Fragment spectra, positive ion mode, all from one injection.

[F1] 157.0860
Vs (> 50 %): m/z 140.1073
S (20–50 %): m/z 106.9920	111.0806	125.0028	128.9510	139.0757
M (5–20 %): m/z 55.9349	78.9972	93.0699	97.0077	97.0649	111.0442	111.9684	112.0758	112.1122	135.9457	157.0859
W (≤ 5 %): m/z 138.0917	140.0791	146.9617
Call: Likely formula C8H12O3 ([M+H]+, ion C8H13O3+). Some main peaks are unassigned, so the spectrum may be mixed. RT = 1.0 min

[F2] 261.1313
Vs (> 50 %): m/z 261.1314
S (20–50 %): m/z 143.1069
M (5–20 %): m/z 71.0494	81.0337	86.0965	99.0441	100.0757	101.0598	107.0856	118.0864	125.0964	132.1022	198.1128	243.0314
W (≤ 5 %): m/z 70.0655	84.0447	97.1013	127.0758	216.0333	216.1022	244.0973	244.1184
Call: Fragments with one fitting formula: 132.1022 C6H14NO2+, 125.0964 C8H13O+, 118.0864 C5H12NO2+, 107.0856 C8H11+, 100.0757 C5H10NO+, 99.0441 C5H7O2+, 97.1013 C7H13+, 86.0965 C5H12N+, 84.0447 C4H6NO+, 81.0337 C5H5O+, 71.0494 C4H7O+, 70.0655 C4H8N+. Often a marker: 86.0965 (leucine or isoleucine immonium); isomers are possible. RT = 1.0 min

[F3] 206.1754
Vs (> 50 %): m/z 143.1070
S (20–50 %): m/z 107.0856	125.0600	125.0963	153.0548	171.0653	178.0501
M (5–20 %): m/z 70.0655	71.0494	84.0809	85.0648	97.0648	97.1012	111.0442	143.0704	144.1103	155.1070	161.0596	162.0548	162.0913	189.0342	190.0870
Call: Likely formula C10H20O3 ([M+NH4]+, ion C10H24NO3+). RT = 0.9 min.
Assigned peaks: 143.1070 C8H15O2+ (C2H9NO lost); 125.0963 C8H13O+ (C2H11NO2 lost); 107.0856 C8H11+ (C2H13NO3 lost); 97.1012 C7H13+; 97.0648 C6H9O+; 85.0648 C5H9O+; 71.0494 C4H7O+

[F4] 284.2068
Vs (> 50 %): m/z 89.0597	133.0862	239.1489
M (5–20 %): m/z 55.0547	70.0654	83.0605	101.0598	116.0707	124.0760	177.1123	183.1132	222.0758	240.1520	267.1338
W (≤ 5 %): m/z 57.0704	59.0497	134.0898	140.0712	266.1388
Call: Likely formula C12H26O6 ([M+NH4]+, ion C12H30NO6+). Likely class: Organooxygen compounds. A better scan would help confirm this. RT = 0.9 min.
Structure candidates for C12H26O6 [M+NH4]+, most likely first: 3,6,9,12,15-Pentaoxaheptadecan-1-ol, CCOCCOCCOCCOCCOCCO (0.49); other (0.51)
Assigned peaks: 239.1489 C10H23O6+ (C2H7N lost); 133.0862 C6H13O3+; 101.0598 C5H9O2+; 89.0597 C4H9O2+; 59.0497 C3H7O+; 57.0704 C4H9+; 55.0547 C4H7+

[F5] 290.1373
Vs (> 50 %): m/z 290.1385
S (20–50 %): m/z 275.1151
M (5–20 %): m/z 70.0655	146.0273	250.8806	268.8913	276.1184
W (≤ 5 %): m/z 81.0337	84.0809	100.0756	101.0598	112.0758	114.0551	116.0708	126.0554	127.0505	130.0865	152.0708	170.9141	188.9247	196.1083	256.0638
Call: Ion formula probably C16H20NO4+. RT = 1.0 min.
Assigned peaks: 290.1385 precursor; 275.1151 C15H17NO4+•; 152.0708 C8H10NO2+; 130.0865 C6H12NO2+; 126.0554 C6H8NO2+; 116.0708 C5H10NO2+; 114.0551 C5H8NO2+; 112.0758 C6H10NO+; 101.0598 C5H9O2+; 100.0756 C5H10NO+; 84.0809 C5H10N+; 81.0337 C5H5O+; 70.0655 C4H8N+

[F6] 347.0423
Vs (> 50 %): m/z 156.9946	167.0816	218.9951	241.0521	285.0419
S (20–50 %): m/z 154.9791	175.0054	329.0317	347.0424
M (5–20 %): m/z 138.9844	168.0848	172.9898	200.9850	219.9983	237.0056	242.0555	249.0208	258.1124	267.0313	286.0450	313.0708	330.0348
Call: Reads as metal adduct ion. RT = 0.9 min

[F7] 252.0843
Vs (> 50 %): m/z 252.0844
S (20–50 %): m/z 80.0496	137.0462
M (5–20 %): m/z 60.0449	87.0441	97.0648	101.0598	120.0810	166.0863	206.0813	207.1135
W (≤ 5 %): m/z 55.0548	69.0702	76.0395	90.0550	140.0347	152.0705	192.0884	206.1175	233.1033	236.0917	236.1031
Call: Composition C10H15NNaO5+; not identified further. Likely class: Carboxylic acids and derivatives. This ion alone may not settle the call. RT = 0.9 min.
Assigned peaks: 252.0844 precursor; 166.0863 C9H12NO2+ (CH3NaO3 lost); 152.0705 C8H10NO2+; 140.0347 C6H6NO3+; 120.0810 C8H10N+; 101.0598 C5H9O2+; 97.0648 C6H9O+; 90.0550 C3H8NO2+; 87.0441 C4H7O2+; 80.0496 C5H6N+; 76.0395 C2H6NO2+; 69.0702 C5H9+; 60.0449 C2H6NO+; 55.0548 C4H7+

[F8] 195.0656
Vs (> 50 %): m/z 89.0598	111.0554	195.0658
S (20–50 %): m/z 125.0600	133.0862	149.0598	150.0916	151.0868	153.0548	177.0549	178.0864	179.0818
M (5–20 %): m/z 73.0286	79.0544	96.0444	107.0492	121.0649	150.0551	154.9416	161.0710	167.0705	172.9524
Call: Likely formula C10H10O4 ([M+H]+, ion C10H11O4+). RT = 1.0 min

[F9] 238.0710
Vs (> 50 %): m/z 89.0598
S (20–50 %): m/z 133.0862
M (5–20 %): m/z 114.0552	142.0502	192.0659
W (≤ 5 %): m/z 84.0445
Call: Composition C11H12NO5+; not identified further. A better scan would help confirm this. RT = 1.0 min

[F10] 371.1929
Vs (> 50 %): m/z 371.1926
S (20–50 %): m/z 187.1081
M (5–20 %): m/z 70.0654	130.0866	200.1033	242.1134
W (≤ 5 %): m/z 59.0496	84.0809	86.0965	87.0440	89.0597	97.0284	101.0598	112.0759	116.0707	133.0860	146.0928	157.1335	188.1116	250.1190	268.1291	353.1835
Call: Ion formula probably C16H27N4O6+. A better scan would help confirm this. RT = 1.0 min.
Assigned peaks: 371.1926 precursor; 268.1291 C12H18N3O4+; 250.1190 C12H16N3O3+; 242.1134 C10H16N3O4+; 200.1033 C8H14N3O3+; 187.1081 C8H15N2O3+; 157.1335 C8H17N2O+; 146.0928 C5H12N3O2+; 133.0860 C6H13O3+; 130.0866 C6H12NO2+; 116.0707 C5H10NO2+; 112.0759 C6H10NO+; 101.0598 C5H9O2+; 97.0284 C5H5O2+; 89.0597 C4H9O2+; 87.0440 C4H7O2+; 86.0965 C5H12N+; 84.0809 C5H10N+; 70.0654 C4H8N+; 59.0496 C3H7O+

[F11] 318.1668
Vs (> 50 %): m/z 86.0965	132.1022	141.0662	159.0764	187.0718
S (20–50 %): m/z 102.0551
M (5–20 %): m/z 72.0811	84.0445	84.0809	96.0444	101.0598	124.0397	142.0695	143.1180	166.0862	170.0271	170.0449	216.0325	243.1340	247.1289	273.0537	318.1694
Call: [M+H]+ of C13H23N3O6; a weak lead is Gly-Glu-Leu, CC(C)CC(NC(=O)C(CCC(=O)O)NC(=O)CN)C(=O)O or something close to it. Likely class: Carboxylic acids and derivatives. RT = 1.0 min.
Structure candidates for C13H23N3O6 [M+H]+, most likely first: Gly-Glu-Leu, CC(C)CC(NC(=O)C(CCC(=O)O)NC(=O)CN)C(=O)O (0.33); Gly-Glu-Ile, CCC(C)C(NC(=O)C(CCC(=O)O)NC(=O)CN)C(=O)O (0.09); other (0.58)
Assigned peaks: 318.1694 precursor; 247.1289 C10H19N2O5+ (C3H5NO lost); 243.1340 C11H19N2O4+ (C2H5NO2 lost); 187.0718 C7H11N2O4+; 170.0449 C7H8NO4+; 166.0862 C9H12NO2+; 159.0764 C6H11N2O3+; 143.1180 C7H15N2O+; 141.0662 C6H9N2O2+; 132.1022 C6H14NO2+; 124.0397 C6H6NO2+; 102.0551 C4H8NO2+; 101.0598 C5H9O2+; 96.0444 C5H6NO+; 86.0965 C5H12N+; 84.0809 C5H10N+; 84.0445 C4H6NO+; 72.0811 C4H10N+

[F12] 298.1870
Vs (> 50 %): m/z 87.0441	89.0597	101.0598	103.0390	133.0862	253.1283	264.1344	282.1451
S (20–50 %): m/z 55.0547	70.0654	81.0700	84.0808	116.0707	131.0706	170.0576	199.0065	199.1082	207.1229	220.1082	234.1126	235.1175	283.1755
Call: Ion formula probably C12H28NO7+. A better scan would help confirm this. RT = 1.0 min.
Assigned peaks: 253.1283 C10H21O7+ (C2H7N lost); 235.1175 C10H19O6+ (C2H9NO lost); 207.1229 C9H19O5+ (C3H9NO2 lost); 133.0862 C6H13O3+; 131.0706 C6H11O3+; 103.0390 C4H7O3+; 101.0598 C5H9O2+; 89.0597 C4H9O2+; 87.0441 C4H7O2+; 81.0700 C6H9+; 55.0547 C4H7+

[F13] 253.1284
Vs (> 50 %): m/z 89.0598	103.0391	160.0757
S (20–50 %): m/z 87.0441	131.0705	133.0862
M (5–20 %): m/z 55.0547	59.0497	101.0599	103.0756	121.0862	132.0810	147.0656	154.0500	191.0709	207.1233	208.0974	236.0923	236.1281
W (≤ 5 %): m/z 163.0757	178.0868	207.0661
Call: Likely formula C10H20O7 ([M+H]+, ion C10H21O7+). RT = 1.0 min.
Assigned peaks: 207.1233 C9H19O5+ (CH2O2 lost); 163.0757 C10H11O2+ (H10O5 lost); 147.0656 C6H11O4+; 133.0862 C6H13O3+; 131.0705 C6H11O3+; 121.0862 C5H13O3+; 103.0756 C5H11O2+; 103.0391 C4H7O3+; 101.0599 C5H9O2+; 89.0598 C4H9O2+; 87.0441 C4H7O2+; 59.0497 C3H7O+; 55.0547 C4H7+

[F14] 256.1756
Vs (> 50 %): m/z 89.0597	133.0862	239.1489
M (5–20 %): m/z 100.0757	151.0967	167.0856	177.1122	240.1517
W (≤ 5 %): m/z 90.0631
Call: Likely pentaethylene glycol, OCCOCCOCCOCCOCCO (C10H22O6, [M+NH4]+). Likely class: Organooxygen compounds. RT = 0.9 min.
Structure candidates for C10H22O6 [M+NH4]+, most likely first: pentaethylene glycol, OCCOCCOCCOCCOCCO (0.89); other (0.11)
Assigned peaks: 239.1489 C10H23O6+ (NH3 lost); 177.1122 C8H17O4+ (*CCOCCOCCOCCO); 151.0967 C6H15O4+ (*OCCOCCOCCO); 133.0862 C6H13O3+ (*CCOCCOCCO); 89.0597 C4H9O2+ (*CCOCCO)

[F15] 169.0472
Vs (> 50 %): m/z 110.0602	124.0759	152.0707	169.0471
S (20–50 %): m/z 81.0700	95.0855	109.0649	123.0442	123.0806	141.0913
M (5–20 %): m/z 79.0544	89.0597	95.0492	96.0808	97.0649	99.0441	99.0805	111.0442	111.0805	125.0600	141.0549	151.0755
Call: Likely formula C6H10O4 ([M+Na]+, ion C6H10NaO4+). Some main peaks are unassigned, so the spectrum may be mixed. RT = 0.9 min

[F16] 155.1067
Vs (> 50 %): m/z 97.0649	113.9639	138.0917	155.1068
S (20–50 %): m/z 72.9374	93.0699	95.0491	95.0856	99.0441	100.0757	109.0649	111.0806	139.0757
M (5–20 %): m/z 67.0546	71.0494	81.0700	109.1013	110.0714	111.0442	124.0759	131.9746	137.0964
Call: Likely formula C9H14O2 ([M+H]+, ion C9H15O2+). RT = 1.0 min.
Assigned peaks: 155.1068 precursor; 139.0757 C8H11O2+ (CH4 lost); 137.0964 C9H13O+ (H2O lost); 111.0806 C7H11O+ (C2H4O lost); 111.0442 C6H7O2+ (C3H8 lost); 109.1013 C8H13+ (CH2O2 lost); 109.0649 C7H9O+ (C2H6O lost); 99.0441 C5H7O2+ (C4H8 lost); 97.0649 C6H9O+ (C3H6O lost); 95.0856 C7H11+ (C2H4O2 lost); 95.0491 C6H7O+ (C3H8O lost); 93.0699 C7H9+ (C2H6O2 lost); 81.0700 C6H9+ (C3H6O2 lost); 71.0494 C4H7O+ (C5H8O lost); 67.0546 C5H7+ (C4H8O2 lost)

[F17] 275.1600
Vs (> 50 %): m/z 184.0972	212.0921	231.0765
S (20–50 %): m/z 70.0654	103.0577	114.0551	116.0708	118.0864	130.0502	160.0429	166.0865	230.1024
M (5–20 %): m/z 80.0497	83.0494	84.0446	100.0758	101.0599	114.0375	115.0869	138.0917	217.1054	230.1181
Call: Ion formula probably C12H23N2O5+. RT = 1.0 min.
Assigned peaks: 230.1024 C10H16NO5+ (C2H7N lost); 212.0921 C10H14NO4+ (C2H9NO lost); 184.0972 C9H14NO3+ (C3H9NO2 lost); 166.0865 C9H12NO2+; 138.0917 C8H12NO+; 130.0502 C5H8NO3+; 118.0864 C5H12NO2+; 116.0708 C5H10NO2+; 115.0869 C5H11N2O+; 114.0551 C5H8NO2+; 101.0599 C5H9O2+; 100.0758 C5H10NO+; 84.0446 C4H6NO+; 83.0494 C5H7O+; 80.0497 C5H6N+; 70.0654 C4H8N+

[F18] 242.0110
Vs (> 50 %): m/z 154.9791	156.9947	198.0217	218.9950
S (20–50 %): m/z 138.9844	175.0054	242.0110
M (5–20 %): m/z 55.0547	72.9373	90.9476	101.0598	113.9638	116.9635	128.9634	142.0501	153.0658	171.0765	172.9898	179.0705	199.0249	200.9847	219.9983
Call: Probably not a sample metabolite as such: iron adduct ion, FeC8H12NO4+. RT = 0.9 min

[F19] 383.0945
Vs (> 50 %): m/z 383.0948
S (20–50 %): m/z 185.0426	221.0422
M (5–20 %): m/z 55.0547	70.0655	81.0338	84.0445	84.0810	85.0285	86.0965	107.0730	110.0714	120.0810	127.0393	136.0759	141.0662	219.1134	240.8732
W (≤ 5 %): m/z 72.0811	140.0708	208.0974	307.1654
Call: Neutral losses: C6H10O5 to 221.0422. Fragments with one fitting formula: 141.0662 C6H9N2O2+, 140.0708 C7H10NO2+, 136.0759 C8H10NO+, 127.0393 C6H7O3+, 120.0810 C8H10N+, 110.0714 C5H8N3+, 86.0965 C5H12N+, 85.0285 C4H5O2+, 84.0810 C5H10N+, 84.0445 C4H6NO+, 81.0338 C5H5O+, 72.0811 C4H10N+, 70.0655 C4H8N+, 55.0547 C4H7+. Often a marker: 136.0759 (tyrosine immonium), 120.0810 (phenylalanine immonium), 110.0714 (histidine immonium); isomers are possible. Formula candidates: C13H15N6O8+ (92% of fragment height). RT = 1.0 min

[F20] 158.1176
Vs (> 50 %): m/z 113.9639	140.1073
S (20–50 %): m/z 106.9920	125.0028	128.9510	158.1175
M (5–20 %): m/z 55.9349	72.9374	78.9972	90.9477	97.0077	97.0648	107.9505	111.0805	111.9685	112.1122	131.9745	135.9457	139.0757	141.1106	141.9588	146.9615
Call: Composition C8H16NO2+; not identified further. Some main peaks are unassigned, so the spectrum may be mixed. RT = 1.0 min

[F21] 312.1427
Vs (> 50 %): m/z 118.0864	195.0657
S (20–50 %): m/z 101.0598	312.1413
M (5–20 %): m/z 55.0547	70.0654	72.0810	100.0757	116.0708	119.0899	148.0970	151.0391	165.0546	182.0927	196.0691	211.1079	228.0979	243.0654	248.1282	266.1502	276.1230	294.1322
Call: Neutral losses: H2O to 294.1322. Fragments with one fitting formula: 148.0970 C6H14NO3+, 118.0864 C5H12NO2+, 116.0708 C5H10NO2+, 101.0598 C5H9O2+, 100.0757 C5H10NO+, 72.0810 C4H10N+, 70.0654 C4H8N+, 55.0547 C4H7+. RT = 0.9 min

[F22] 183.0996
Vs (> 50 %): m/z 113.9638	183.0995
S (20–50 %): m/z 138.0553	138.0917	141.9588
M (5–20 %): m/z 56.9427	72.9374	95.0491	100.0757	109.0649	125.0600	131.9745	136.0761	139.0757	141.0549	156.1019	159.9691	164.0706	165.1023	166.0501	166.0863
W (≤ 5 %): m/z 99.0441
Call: Ion formula probably C6H11N6O+. A better scan would help confirm this. Some main peaks are unassigned, so the spectrum may be mixed. RT = 0.9 min

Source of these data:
Species: Homo sapiens
Mass spectrometer: Q Exactive
Study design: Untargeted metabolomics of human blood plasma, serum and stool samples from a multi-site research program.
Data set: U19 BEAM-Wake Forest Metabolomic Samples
